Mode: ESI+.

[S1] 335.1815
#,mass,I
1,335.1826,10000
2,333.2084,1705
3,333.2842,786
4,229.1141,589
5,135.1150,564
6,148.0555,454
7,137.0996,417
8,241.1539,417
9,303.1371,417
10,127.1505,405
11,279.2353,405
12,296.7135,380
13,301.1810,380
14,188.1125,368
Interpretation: Best ion formula, uncertain: C17H28NaO5+. Another ion of the same compound would help confirm this. RT 4.7 min.

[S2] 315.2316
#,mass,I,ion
1,121.0649,10000,C8H9O+ (loss of C13H22O)
2,297.2233,2732,
3,315.2289,2319,precursor
4,163.1473,2200,C12H19+ (loss of C9H12O2)
5,147.0809,1959,C10H11O+ (loss of C11H20O)
6,135.0796,1409,C9H11O+ (loss of C12H20O)
7,271.1992,1237,
8,177.1634,928,C13H21+ (loss of C8H10O2)
9,173.0952,894,C12H13O+ (loss of C9H18O)
10,173.1439,894,
11,149.1321,756,C11H17+ (loss of C10H14O2)
12,163.1230,687,
13,200.1165,653,
14,121.0235,602,
Interpretation: The ion is C21H31O2+. A better scan would help confirm this. Estimated probability 0.94. RT 4.9 min.
Candidates for C21H30O2 [M+H]+, with the chance of each: 0.10 CCC1(O)CCC2C3CCC4=CC(=O)C=CC4(C)C3CCC21C; 0.03 CCC1CC2C3CCc4cc(OC)ccc4C3CCC2(C)C1O; 0.03 CC12C=CC(=O)C=C1CCC1C2CCC2(C)C(CCO)CCC12 (in silico); 0.84 none of these

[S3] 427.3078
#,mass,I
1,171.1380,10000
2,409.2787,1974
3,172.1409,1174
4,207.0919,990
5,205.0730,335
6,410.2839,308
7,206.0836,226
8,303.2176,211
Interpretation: Candidate ion formulas, none certain: C25H39N4O2+ 0.25; C23H44N2O3P+ 0.08. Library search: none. RT 4.9 min.

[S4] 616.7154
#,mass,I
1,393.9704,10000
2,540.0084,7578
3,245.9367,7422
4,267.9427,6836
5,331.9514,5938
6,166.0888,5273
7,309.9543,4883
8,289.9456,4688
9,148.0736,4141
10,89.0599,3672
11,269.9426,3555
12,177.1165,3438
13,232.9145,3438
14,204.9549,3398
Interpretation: Likely inorganic or metal-containing ion. A better scan would help confirm this. Estimated probability 0.78. RT 4.6 min.

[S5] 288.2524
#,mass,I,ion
1,288.2527,10000,precursor
2,242.2466,2268,C15H32NO+ (loss of CH2O2)
3,88.0744,654,
4,251.1996,363,
5,270.2424,363,C16H32NO2+ (loss of H2O)
6,204.9952,323,
7,121.0685,266,
8,211.1082,250,
9,282.8230,250,
10,118.1230,234,C6H16NO+ (loss of C10H18O2)
11,139.0063,234,
12,161.1099,234,
13,81.0709,226,
14,113.0568,226,
Interpretation: Ion C16H34NO3+, likely [M+H]+ of C16H33NO3; structure open. Likely class: Carboxylic acids and derivatives. Estimated probability 0.84. RT 4.8 min.

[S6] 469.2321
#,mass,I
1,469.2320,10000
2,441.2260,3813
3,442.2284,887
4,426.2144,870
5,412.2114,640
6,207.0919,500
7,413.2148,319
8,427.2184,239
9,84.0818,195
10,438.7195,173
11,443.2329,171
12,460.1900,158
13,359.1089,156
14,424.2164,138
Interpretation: The ion is C25H30N6NaO2+. RT 4.4 min.

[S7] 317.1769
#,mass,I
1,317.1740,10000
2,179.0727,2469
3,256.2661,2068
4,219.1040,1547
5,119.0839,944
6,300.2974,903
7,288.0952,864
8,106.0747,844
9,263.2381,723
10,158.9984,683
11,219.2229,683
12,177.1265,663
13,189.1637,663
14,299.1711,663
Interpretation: The ion is C19H25O4+. A better scan would help confirm this. RT 5.0 min.

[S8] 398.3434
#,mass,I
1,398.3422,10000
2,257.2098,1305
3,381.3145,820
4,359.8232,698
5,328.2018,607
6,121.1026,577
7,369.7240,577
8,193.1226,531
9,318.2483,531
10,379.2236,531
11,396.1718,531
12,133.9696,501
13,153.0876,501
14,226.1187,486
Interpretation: Best ion formula, uncertain: C27H44NO+. A better scan would help confirm this. RT 4.6 min.

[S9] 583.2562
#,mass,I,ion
1,583.2555,10000,precursor
2,297.1222,4695,C17H17N2O3+
3,146.0611,1824,
4,581.2972,1070,
5,298.1248,934,
6,451.2183,754,
7,285.1188,732,C11H17N4O5+
8,282.1067,676,C12H16N3O5+
9,209.1112,653,
10,450.1971,608,C32H24N3+ (loss of CH11NO6)
11,203.0843,552,C16H11+
12,267.1195,540,
13,89.0608,529,
14,317.1461,507,C12H21N4O6+
Interpretation: Best ion formula, uncertain: C33H35N4O6+. A better scan would help confirm this. Estimated probability 0.80. RT 4.8 min.

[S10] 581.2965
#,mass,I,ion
1,297.1227,10000,C17H17N2O3+
2,581.2968,6709,precursor
3,384.1526,4856,
4,203.0790,3342,
5,146.0587,2788,C7H6N4+•
6,89.0593,2212,
7,523.2509,1755,
8,579.3517,1659,
9,317.2272,1538,C24H29+
10,385.1431,1515,
11,118.0671,1466,
12,386.1658,1466,C29H22O+•
13,339.1439,1394,
14,271.1195,1250,C14H15N4O2+
Interpretation: Best ion formula, uncertain: C31H41N4O7+. A better scan would help confirm this. Estimated probability 0.72. RT 4.8 min.

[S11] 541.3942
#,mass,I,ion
1,117.0919,10000,C6H13O2+
2,233.1804,6572,
3,175.1326,4382,C9H19O3+
4,115.0762,1729,C6H11O2+
5,291.2066,1420,
6,122.0733,1389,C8H10O+•
7,529.9228,1235,
8,539.2929,1204,
9,430.1681,1142,
10,145.0303,1111,
11,157.1220,1111,C9H17O2+
12,361.1985,1080,
13,468.0683,1049,
14,495.2693,1049,
Interpretation: Likely PPG (9), CC(O)COC(C)COC(C)COC(C)COC(C)COC(C)COC(C)COC(C)COC(C)CO (C27H56O10, [M+H]+). Estimated probability 0.83. RT 4.7 min.
Candidates for C27H56O10 [M+H]+, with the chance of each: 0.83 PPG (9), CC(O)COC(C)COC(C)COC(C)COC(C)COC(C)COC(C)COC(C)COC(C)CO; 0.17 none of these

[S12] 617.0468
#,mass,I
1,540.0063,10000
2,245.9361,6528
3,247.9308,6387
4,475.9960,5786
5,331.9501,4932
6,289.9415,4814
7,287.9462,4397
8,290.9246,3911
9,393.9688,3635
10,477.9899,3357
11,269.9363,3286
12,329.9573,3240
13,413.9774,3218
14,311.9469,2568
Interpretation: Likely inorganic or metal-containing ion. A better scan would help confirm this. Estimated probability 0.77. RT 4.6 min.

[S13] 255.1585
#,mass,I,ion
1,195.1382,10000,C12H19O2+ (loss of C2H4O2)
2,149.1343,1498,
3,139.0716,1425,
4,191.1417,1381,
5,151.1495,1366,
6,109.1009,1337,C8H13+ (loss of C6H10O4)
7,137.0954,1190,C9H13O+ (loss of C5H10O3)
8,125.0950,881,
9,167.1431,705,C11H19O+ (loss of C3H4O3)
10,151.1053,676,
11,124.1119,632,
12,135.0797,632,C9H11O+ (loss of C5H12O3)
13,193.1608,529,
14,237.1478,485,C14H21O3+ (loss of H2O)
Interpretation: Ion C14H23O4+, likely [M+H]+ of C14H22O4; structure open. Estimated probability 0.80. RT 4.5 min.

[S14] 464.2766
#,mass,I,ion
1,196.1336,10000,C11H18NO2+ from *C(=O)C1(NC(=O)CCCC)CCCC1
2,235.0969,8975,C14H11N4+ from *Cc1ccc(-c2ccccc2-c2nn[nH]n2)cc1
3,252.1239,8130,C14H14N5+ from *NCc1ccc(-c2ccccc2-c2nn[nH]n2)cc1
4,168.1371,6846,
5,447.2487,5698,C25H31N6O2+ (loss of NH3)
6,84.0813,4480,C5H10N+
7,207.0910,3862,C14H11N2+
8,448.2571,1589,C25H32N6O2+•
9,197.1340,1505,
10,180.0822,1086,
11,236.0993,966,
12,253.1235,804,C17H17O2+
13,190.0611,786,C9H8N3O2+
14,169.1423,630,
Interpretation: Likely CCCCC(=O)NC1(C(=O)NCc2ccc(-c3ccccc3-c3nn[nH]n3)cc2)CCCC1 (C25H30N6O2, [M+NH4]+). Likely class: Benzene and substituted derivatives. Estimated probability 0.73. RT 4.5 min.
Candidates for C25H30N6O2 [M+NH4]+, with the chance of each: 0.73 CCCCC(=O)NC1(C(=O)NCc2ccc(-c3ccccc3-c3nn[nH]n3)cc2)CCCC1; 0.27 none of these

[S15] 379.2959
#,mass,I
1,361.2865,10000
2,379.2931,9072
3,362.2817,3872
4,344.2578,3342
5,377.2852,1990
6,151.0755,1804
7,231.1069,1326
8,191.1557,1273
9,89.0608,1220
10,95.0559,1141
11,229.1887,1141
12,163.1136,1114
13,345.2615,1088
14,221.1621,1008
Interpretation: Best ion formula, uncertain: C22H39N2O3+. RT 4.5 min.

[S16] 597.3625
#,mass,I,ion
1,180.1019,10000,C10H14NO2+
2,305.1860,3550,C17H25N2O3+
3,595.3548,2729,
4,383.2069,1763,C21H27N4O3+
5,124.0832,1715,
6,177.1077,1498,
7,597.3652,1449,precursor
8,181.1070,1377,
9,155.0083,1305,C5H3N2O4+
10,595.2667,1305,
11,563.2702,1111,
12,133.0882,1087,
13,470.2583,1063,C30H34N2O3+•
14,278.8192,1039,
Interpretation: [M+H]+ of C33H48N4O6; best candidate, uncertain: Stercobilinogen, CCC1C(=O)NC(Cc2[nH]c(Cc3[nH]c(CC4NC(=O)C(C)C4CC)c(C)c3CCC(=O)O)c(CCC(=O)O)c2C)C1C. A better scan would help confirm this. Estimated probability 0.67. RT 4.8 min.
Candidates for C33H48N4O6 [M+H]+, with the chance of each: 0.67 Stercobilinogen, CCC1C(=O)NC(Cc2[nH]c(Cc3[nH]c(CC4NC(=O)C(C)C4CC)c(C)c3CCC(=O)O)c(CCC(=O)O)c2C)C1C; 0.33 none of these

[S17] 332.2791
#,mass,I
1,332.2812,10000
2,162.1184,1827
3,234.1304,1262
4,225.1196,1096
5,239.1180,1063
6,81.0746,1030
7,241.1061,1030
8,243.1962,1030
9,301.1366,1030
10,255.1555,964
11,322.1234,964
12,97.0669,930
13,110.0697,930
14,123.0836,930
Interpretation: Best ion formula, uncertain: C18H38NO4+. RT 4.7 min.

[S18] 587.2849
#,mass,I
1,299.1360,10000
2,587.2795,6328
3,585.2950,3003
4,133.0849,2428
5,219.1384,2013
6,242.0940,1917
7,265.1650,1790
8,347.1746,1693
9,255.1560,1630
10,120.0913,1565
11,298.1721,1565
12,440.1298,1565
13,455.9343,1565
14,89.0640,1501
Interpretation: No confident formula. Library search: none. RT 4.6 min.

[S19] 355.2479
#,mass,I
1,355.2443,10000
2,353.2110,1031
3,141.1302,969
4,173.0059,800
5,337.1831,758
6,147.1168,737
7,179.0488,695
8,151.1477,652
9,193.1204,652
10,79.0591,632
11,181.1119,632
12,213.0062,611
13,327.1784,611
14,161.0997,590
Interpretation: Best ion formula, uncertain: C18H36NaO5+. Another ion of the same compound would help confirm this. RT 4.8 min.

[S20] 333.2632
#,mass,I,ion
1,279.2315,10000,C18H31O2+ (loss of 3 H2O)
2,280.2351,3748,
3,201.1457,1680,
4,297.2371,1635,
5,127.1139,1462,
6,95.0863,1417,C7H11+
7,123.1186,1086,
8,119.0847,948,C9H11+
9,202.1570,777,
10,137.1362,697,
11,121.1007,663,C9H13+
12,147.1199,651,
13,217.1427,651,C11H21O4+ (loss of C7H16O)
14,113.0967,606,C7H13O+
Interpretation: Ion C18H37O5+, likely [M+H]+ of C18H36O5; structure open. A better scan would help confirm this. Estimated probability 0.74. RT 4.8 min.

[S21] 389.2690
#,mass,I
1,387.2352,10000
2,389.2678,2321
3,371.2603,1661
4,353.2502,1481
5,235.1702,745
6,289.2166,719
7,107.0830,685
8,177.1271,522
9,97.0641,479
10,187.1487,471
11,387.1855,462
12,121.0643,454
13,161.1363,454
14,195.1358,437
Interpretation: Ion C24H37O4+, likely [M+H]+ of C24H36O4; structure open. Some main peaks are unassigned, so the spectrum may be mixed. RT 4.9 min.

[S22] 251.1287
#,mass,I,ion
1,209.1164,10000,C12H17O3+ (loss of C2H2O)
2,210.1209,2408,
3,139.0339,1387,
4,145.0732,1046,
5,135.0506,803,
6,225.8589,754,
7,222.1504,657,
8,238.1249,657,
9,140.0445,632,
10,104.1056,584,
11,185.9400,584,
12,139.0129,535,
13,172.0878,535,
14,181.1190,511,
Interpretation: Ion C14H19O4+, likely [M+H]+ of C14H18O4; structure open. A better scan would help confirm this. Estimated probability 0.89. RT 4.9 min.

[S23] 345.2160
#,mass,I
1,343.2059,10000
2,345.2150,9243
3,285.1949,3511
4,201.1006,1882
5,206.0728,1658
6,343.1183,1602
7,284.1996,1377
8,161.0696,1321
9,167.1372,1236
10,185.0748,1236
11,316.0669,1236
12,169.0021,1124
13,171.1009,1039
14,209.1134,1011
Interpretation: Best ion formula, uncertain: C20H29N2O3+. A better scan would help confirm this. RT 4.8 min.

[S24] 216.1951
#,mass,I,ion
1,216.1945,10000,precursor
2,174.1848,9897,C10H24NO+ (loss of C2H2O)
3,198.1853,1462,C12H24NO+ (loss of H2O)
4,156.1738,1436,C10H22N+ (loss of C2H4O2)
5,191.1172,887,
6,155.1273,862,
7,175.1727,862,
8,172.9139,809,
9,151.1470,757,
10,141.9659,679,
11,188.1637,679,C10H22NO2+ (loss of C2H4)
12,153.0048,652,
13,175.1054,652,
14,197.1287,627,
Interpretation: Ion C12H26NO2+, likely [M+H]+ of C12H25NO2; structure open. Estimated probability 0.72. RT 4.5 min.

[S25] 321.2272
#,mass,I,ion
1,171.1381,10000,C10H19O2+ (loss of C6H14O4)
2,172.1425,2241,
3,137.0640,1232,
4,128.9656,862,
5,141.0762,862,
6,85.1008,837,C6H13+
7,165.0712,714,
8,182.0495,714,
9,263.0964,665,
10,287.0986,665,
11,89.0598,640,C4H9O2+
12,200.0759,640,
13,238.1142,640,
14,303.2309,616,
Interpretation: Best ion formula, uncertain: C16H33O6+. Estimated probability 0.60. RT 4.9 min.
Candidates for C16H32O6 [M+H]+, with the chance of each: 0.38 2-[2-[2-(2-hydroxyethoxy)ethoxy]ethoxy]ethyl octanoate, CCCCCCCC(=O)OCCOCCOCCOCCO; 0.05 CCCCC(CC)C(=O)OCCOCCOCCOCCO; 0.57 none of these

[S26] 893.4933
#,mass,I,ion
1,447.2503,10000,
2,196.1337,5103,C11H18NO2+
3,235.0982,4910,C14H11N4+
4,168.1378,3792,C10H18NO+
5,252.1245,3149,
6,448.2526,2827,
7,207.0918,1729,C14H11N2+
8,197.1371,887,
9,236.1015,761,
10,253.1260,519,
11,84.0805,352,
12,449.2538,320,
13,291.1509,289,
14,208.0952,228,
Interpretation: [2M+H]+ of C25H30N6O2; best candidate, uncertain: CCCCC(=O)NC1(C(=O)NCc2ccc(-c3ccccc3-c3nn[nH]n3)cc2)CCCC1. Another ion of the same compound would help confirm this. Estimated probability 0.55. RT 4.4 min.

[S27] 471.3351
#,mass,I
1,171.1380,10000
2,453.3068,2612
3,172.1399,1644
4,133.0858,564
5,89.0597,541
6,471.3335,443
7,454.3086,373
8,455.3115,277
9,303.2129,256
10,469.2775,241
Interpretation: By mass alone: 89.0597 C4H9O2+. Candidate ion formulas, none certain: C27H43N4O3+ 0.11. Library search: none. RT 4.9 min.

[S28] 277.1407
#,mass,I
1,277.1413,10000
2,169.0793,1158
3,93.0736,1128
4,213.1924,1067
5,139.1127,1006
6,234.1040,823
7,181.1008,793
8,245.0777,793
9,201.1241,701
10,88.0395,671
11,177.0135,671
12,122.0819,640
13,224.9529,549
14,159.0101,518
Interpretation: The ion is C14H22NaO4+. Another ion of the same compound would help confirm this. RT 4.5 min.

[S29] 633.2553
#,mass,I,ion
1,633.2552,10000,precursor
2,299.1374,5571,C17H19N2O3+
3,301.1526,1705,C14H23NO6+•
4,429.1683,1355,C27H25O5+
5,133.0869,1324,
6,301.1218,1187,C21H17O2+
7,286.1321,1172,C19H16N3+
8,177.1146,1035,
9,183.1374,944,C11H19O2+
10,284.1281,928,C17H18NO3+
11,87.0471,913,
12,300.1521,883,
13,211.0839,853,
14,146.0955,822,C10H12N+
Interpretation: Best ion formula, uncertain: C33H37N4O9+. This spectrum alone may not be enough to confirm it. Estimated probability 0.61. RT 4.7 min.

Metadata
Organism or sample type: Homo sapiens
MS platform: maXis impact HD
Preparation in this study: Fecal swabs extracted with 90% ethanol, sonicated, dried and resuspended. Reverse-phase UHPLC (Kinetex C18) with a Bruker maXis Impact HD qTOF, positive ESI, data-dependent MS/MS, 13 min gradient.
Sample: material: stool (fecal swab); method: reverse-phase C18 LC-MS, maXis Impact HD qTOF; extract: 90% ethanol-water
Project: American Gut Phase 1 - Metabolomics
